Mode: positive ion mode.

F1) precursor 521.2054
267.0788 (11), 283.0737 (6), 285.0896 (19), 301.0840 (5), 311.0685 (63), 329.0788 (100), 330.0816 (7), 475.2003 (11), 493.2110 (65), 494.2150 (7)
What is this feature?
Mass differences fit CO to 493.2110, CH2O2 to 475.2003. No formula scored well. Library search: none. Eluted at 346 s.

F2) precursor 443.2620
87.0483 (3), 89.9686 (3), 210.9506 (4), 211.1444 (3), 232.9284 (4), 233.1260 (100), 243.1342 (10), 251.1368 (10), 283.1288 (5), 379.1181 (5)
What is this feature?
Ion formula probably C22H36N4NaO4+. This spectrum alone may not be enough to confirm it. Estimated probability 0.69. Eluted at 315 s.
Annotated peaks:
- 233.1260 C11H18N2NaO2+
- 243.1342 C11H19N2O4+
- 251.1368 C11H20N2NaO3+

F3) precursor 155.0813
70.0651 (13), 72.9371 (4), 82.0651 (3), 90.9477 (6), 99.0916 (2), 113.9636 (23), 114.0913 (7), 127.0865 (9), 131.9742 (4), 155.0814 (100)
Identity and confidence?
The ion is C7H11N2O2+. Eluted at 352 s.

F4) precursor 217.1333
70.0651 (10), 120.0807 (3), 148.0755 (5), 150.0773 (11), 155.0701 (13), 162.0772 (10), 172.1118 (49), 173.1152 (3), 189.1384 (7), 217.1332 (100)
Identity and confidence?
Ion C13H17N2O+, likely [M+H]+ of C13H16N2O; structure open. Estimated probability 0.71. Eluted at 353 s.
Chance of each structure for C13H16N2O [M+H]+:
- 8% O=C1NC2CCCN2C1Cc1ccccc1 (in silico)
- 4% O=C1NC(c2ccccc2)CN2CCCC12 (in silico)
- 88% not listed
Annotated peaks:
- 70.0651 C4H8N+
- 120.0807 C8H10N+ loss of C5H7NO
- 148.0755 C9H10NO+ loss of C4H7N
- 172.1118 C12H14N+ loss of CH3NO
- 189.1384 C12H17N2+ loss of CO
- 217.1332 C13H17N2O+ (precursor)

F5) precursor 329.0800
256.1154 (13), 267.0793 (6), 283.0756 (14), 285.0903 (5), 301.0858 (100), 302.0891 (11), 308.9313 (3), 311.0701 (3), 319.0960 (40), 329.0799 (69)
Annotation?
Ion formula probably C21H13O4+. Estimated probability 0.63. Eluted at 352 s.
Annotated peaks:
- 283.0756 C20H11O2+ loss of CH2O2
- 285.0903 C20H13O2+ loss of CO2
- 301.0858 C20H13O3+ loss of CO
- 329.0799 C21H13O4+ (precursor)

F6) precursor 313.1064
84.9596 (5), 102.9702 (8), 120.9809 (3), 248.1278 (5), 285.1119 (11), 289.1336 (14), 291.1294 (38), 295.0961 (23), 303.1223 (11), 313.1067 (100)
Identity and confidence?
Mass differences fit H2O to 295.0961, CO to 285.1119. No formula scored well. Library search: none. Eluted at 317 s.

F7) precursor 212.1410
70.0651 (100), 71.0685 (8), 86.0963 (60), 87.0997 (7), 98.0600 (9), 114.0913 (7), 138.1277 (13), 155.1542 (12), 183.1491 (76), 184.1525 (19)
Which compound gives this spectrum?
Small ions: 138.1277 C9H16N+, 114.0913 C6H12NO+, 98.0600 C5H8NO+, 86.0963 C5H12N+, 70.0651 C4H8N+. Commonly read as 86.0963 (leucine or isoleucine immonium), 70.0651 (proline immonium), though other structures fit. No formula scored well. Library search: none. Eluted at 309 s.

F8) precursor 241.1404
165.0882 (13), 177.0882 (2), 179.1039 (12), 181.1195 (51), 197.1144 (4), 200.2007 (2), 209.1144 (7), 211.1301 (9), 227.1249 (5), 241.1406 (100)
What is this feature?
Mass differences fit CH2O to 211.1301, CH4O to 209.1144, C2H4O2 to 181.1195. No formula scored well. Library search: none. Eluted at 306 s.

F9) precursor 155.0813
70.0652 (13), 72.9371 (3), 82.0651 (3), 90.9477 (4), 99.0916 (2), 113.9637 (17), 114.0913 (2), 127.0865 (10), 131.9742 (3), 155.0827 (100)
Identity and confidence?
The ion is C7H11N2O2+. Eluted at 309 s.

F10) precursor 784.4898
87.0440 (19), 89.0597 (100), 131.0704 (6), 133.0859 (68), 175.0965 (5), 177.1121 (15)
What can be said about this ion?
Likely HO-PEG17-OH, OCCOCCOCCOCCOCCOCCOCCOCCOCCOCCOCCOCCOCCOCCOCCOCCOCCO (C34H70O18, [M+NH4]+). Estimated probability 0.87. Eluted at 335 s.
Chance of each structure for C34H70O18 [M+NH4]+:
- 87% HO-PEG17-OH, OCCOCCOCCOCCOCCOCCOCCOCCOCCOCCOCCOCCOCCOCCOCCOCCOCCO
- 13% not listed
Annotated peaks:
- 87.0440 C4H7O2+
- 89.0597 C4H9O2+ (piece *CCOCCO)
- 131.0704 C6H11O3+
- 133.0859 C6H13O3+ (piece *CCOCCOCCO)
- 175.0965 C8H15O4+
- 177.1121 C8H17O4+ (piece *CCOCCOCCOCCO)

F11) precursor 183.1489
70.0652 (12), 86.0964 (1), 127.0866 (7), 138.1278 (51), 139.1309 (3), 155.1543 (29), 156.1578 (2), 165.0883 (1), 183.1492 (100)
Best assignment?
Ion C10H19N2O+, likely [M+H]+ of C10H18N2O; structure open. Likely class: Carboxylic acids and derivatives. Estimated probability 0.73. Eluted at 306 s.
Annotated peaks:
- 70.0652 C4H8N+
- 127.0866 C6H11N2O+ loss of C4H8
- 138.1278 C9H16N+ loss of CH3NO
- 155.1543 C9H19N2+ loss of CO
- 183.1492 C10H19N2O+ (precursor)

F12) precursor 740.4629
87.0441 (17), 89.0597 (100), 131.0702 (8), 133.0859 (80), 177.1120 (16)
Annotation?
Likely HO-PEG16-OH, OCCOCCOCCOCCOCCOCCOCCOCCOCCOCCOCCOCCOCCOCCOCCOCCO (C32H66O17, [M+NH4]+). Estimated probability 0.84. Eluted at 307 s.
Chance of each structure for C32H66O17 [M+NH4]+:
- 84% HO-PEG16-OH, OCCOCCOCCOCCOCCOCCOCCOCCOCCOCCOCCOCCOCCOCCOCCOCCO
- 16% not listed
Annotated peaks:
- 87.0441 C4H7O2+
- 89.0597 C4H9O2+ (piece *CCOCCO)
- 131.0702 C6H11O3+
- 133.0859 C6H13O3+ (piece *CCOCCOCCO)
- 177.1120 C8H17O4+ (piece *CCOCCOCCOCCO)

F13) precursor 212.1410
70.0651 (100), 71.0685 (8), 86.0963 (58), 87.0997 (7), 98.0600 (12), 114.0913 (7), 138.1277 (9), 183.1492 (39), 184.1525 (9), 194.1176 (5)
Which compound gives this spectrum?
Small ions: 138.1277 C9H16N+, 114.0913 C6H12NO+, 98.0600 C5H8NO+, 86.0963 C5H12N+, 70.0651 C4H8N+. Commonly read as 86.0963 (leucine or isoleucine immonium), 70.0651 (proline immonium), though other structures fit. No formula scored well. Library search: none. Eluted at 347 s.

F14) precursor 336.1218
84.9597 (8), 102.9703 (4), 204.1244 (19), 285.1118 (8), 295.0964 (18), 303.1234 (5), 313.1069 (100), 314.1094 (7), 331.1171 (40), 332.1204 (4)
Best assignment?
Reads as calcium adduct ion (CaC14H22N3O4+). Estimated probability 0.66. Eluted at 342 s.

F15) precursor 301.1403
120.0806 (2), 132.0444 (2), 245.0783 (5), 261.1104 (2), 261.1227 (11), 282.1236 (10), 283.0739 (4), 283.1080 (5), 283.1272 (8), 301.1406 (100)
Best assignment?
Mass differences fit C4H8 to 245.0783. Small ions: 120.0806 C8H10N+. Commonly read as 120.0806 (phenylalanine immonium), though other structures fit. No formula scored well. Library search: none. Eluted at 315 s.

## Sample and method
Species: Micromonospora chokoriensis
MS platform: Q Exactive
Method: Q Exactive
Medium: A1 agar
Extract: Bligh and Dyer extraction, lower layer, methanol reconstituted
Title: Micromonospora DesFerrioxamines
MassIVE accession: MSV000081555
